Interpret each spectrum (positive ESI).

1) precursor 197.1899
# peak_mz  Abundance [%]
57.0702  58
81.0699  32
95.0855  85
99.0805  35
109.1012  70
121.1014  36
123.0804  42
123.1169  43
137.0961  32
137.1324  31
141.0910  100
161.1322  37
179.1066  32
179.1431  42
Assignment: Ion C13H25O+, likely [M+H]+ of C13H24O; structure open. Elutes at 35.9 min.

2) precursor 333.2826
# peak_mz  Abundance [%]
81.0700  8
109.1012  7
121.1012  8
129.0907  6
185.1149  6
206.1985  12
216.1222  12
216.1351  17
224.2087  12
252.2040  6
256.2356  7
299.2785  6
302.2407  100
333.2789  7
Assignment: Ion formula C18H38NO4+; adduct and structure open. The selected precursor is its M+1 isotope peak. Elutes at 25.0 min.

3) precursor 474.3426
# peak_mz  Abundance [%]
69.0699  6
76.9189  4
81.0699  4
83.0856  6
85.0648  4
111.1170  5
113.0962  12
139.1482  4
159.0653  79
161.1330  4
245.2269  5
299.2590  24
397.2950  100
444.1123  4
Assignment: Tentative composition C25H48NO7+. Elutes at 24.7 min.
Peak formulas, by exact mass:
- 397.2950 C23H41O5+ (loss of C2H7NO2)
- 299.2590 C18H35O3+
- 245.2269 C18H29+
- 161.1330 C12H17+
- 159.0653 C7H11O4+
- 139.1482 C10H19+
- 113.0962 C7H13O+
- 111.1170 C8H15+
- 85.0648 C5H9O+
- 83.0856 C6H11+
- 81.0699 C6H9+
- 69.0699 C5H9+

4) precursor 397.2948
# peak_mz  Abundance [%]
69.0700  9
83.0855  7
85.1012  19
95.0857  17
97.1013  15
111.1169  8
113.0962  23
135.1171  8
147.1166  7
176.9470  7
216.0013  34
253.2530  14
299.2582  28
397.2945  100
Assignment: Ion formula C23H41O5+; adduct and structure open. A better scan would help confirm this. Elutes at 23.4 min.
Peak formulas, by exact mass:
- 397.2945 C23H41O5+ precursor
- 299.2582 C18H35O3+ (loss of C5H6O2)
- 253.2530 C17H33O+
- 147.1166 C11H15+
- 135.1171 C10H15+
- 113.0962 C7H13O+
- 111.1169 C8H15+
- 97.1013 C7H13+
- 95.0857 C7H11+
- 85.1012 C6H13+
- 83.0855 C6H11+
- 69.0700 C5H9+

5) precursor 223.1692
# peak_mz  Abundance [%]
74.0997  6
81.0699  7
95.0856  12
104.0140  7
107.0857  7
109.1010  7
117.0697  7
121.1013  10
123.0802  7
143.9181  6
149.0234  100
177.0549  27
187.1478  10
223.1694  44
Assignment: Ion formula C14H23O2+; adduct and structure open. Elutes at 23.6 min.

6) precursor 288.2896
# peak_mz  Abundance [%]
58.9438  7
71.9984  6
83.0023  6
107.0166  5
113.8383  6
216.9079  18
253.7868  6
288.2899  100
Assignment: Tentative composition C17H38NO2+. Elutes at 24.2 min.

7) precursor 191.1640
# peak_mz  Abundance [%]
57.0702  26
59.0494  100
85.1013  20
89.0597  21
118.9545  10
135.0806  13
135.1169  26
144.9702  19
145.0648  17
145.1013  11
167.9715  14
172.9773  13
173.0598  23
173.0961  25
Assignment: Ion C10H23O3+, likely [M+H]+ of C10H22O3; structure open. Elutes at 37.1 min.

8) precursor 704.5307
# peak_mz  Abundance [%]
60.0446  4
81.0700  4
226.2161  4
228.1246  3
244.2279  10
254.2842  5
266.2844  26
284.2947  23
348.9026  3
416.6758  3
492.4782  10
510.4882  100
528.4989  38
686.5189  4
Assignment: [M+H]+ of C38H73NO10; a weak lead is Alpha-Galactouronosylceramide II, CCCCCCCCCCCCCCCC(O)C(COC1OC(C(=O)O)C(O)C(O)C1O)NC(=O)C(O)CCCCCCCCCCCC or something close to it. Elutes at 28.9 min.
Peak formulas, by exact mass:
- 528.4989 C32H66NO4+
- 510.4882 C32H64NO3+
- 492.4782 C32H62NO2+
- 284.2947 C18H38NO+
- 266.2844 C18H36N+
- 254.2842 C17H36N+
- 244.2279 C14H30NO2+
- 226.2161 C14H28NO+
- 81.0700 C6H9+
Chance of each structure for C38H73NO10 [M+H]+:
- Alpha-Galactouronosylceramide II, CCCCCCCCCCCCCCCC(O)C(COC1OC(C(=O)O)C(O)C(O)C1O)NC(=O)C(O)CCCCCCCCCCCC (0.68)
- not listed (0.32)

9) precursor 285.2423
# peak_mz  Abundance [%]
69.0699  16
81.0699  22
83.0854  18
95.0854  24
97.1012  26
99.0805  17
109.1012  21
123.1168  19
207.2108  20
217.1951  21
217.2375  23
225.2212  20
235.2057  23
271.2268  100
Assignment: Ion C17H33O3+, likely [M+H]+ of C17H32O3; structure open. Elutes at 23.8 min.
Peak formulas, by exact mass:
- 271.2268 C16H31O3+ (loss of CH2)
- 235.2057 C16H27O+ (loss of CH6O2)
- 225.2212 C15H29O+ (loss of C2H4O2)
- 217.1951 C16H25+ (loss of CH8O3)
- 207.2108 C15H27+ (loss of C2H6O3)
- 123.1168 C9H15+
- 109.1012 C8H13+
- 99.0805 C6H11O+
- 97.1012 C7H13+
- 95.0854 C7H11+
- 83.0854 C6H11+
- 81.0699 C6H9+
- 69.0699 C5H9+
Chance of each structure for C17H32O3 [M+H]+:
- methyl 12-oxohexadecanoate, CCCCC(=O)CCCCCCCCCCC(=O)OC (0.10)
- methyl 11-oxohexadecanoate, CCCCCC(=O)CCCCCCCCCC(=O)OC (0.03)
- not listed (0.87)

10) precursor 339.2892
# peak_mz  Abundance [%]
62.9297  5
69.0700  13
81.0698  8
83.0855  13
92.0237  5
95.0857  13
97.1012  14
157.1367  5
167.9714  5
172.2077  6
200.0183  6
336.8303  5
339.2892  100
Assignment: Tentative composition C21H39O3+. Elutes at 25.2 min.
Peak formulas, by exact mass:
- 339.2892 C21H39O3+ precursor
- 97.1012 C7H13+
- 95.0857 C7H11+
- 83.0855 C6H11+
- 81.0698 C6H9+
- 69.0700 C5H9+

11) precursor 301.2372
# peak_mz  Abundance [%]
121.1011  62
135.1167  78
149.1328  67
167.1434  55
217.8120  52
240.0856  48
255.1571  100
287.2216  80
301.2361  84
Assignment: Ion C17H33O4+, likely [M+H]+ of C17H32O4; structure open. A better scan would help confirm this. Elutes at 25.0 min.
Peak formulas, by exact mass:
- 301.2361 C17H33O4+ precursor
- 287.2216 C16H31O4+ (loss of CH2)
- 167.1434 C11H19O+
- 149.1328 C11H17+
- 135.1167 C10H15+
- 121.1011 C9H13+

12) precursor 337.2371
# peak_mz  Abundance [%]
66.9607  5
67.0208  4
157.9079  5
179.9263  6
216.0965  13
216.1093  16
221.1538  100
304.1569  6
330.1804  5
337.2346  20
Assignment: Tentative composition C20H33O4+. Elutes at 23.7 min.
Peak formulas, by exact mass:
- 337.2346 C20H33O4+ precursor
- 221.1538 C14H21O2+

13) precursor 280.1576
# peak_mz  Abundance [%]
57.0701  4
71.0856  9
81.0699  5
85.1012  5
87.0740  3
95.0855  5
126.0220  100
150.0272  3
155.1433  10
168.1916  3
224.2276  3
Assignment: Ion C12H26NO4S+, likely [M+H]+ of C12H25NO4S; structure open. Elutes at 34.0 min.
Peak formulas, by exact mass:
- 155.1433 C10H19O+
- 126.0220 C2H8NO3S+
- 95.0855 C7H11+
- 85.1012 C6H13+
- 81.0699 C6H9+
- 71.0856 C5H11+
Chance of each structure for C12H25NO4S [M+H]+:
- Tau-C10:0, CCCCCCCCCC(=O)NCCS(=O)(=O)O (0.30)
- not listed (0.70)

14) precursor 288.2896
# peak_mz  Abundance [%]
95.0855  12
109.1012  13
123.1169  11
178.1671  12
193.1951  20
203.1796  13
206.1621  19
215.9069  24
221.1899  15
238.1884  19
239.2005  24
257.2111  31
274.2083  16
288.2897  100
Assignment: No formula scored well. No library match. Elutes at 23.2 min.

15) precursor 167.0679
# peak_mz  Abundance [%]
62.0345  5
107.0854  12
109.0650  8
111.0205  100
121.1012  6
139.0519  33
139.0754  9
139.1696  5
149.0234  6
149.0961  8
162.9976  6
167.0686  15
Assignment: No formula scored well. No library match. Elutes at 34.5 min.

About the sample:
Source given for the study: environmental samples
Extract: PPL solid-phase extraction
Material: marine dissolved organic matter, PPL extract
Method: laboratory 24
Study: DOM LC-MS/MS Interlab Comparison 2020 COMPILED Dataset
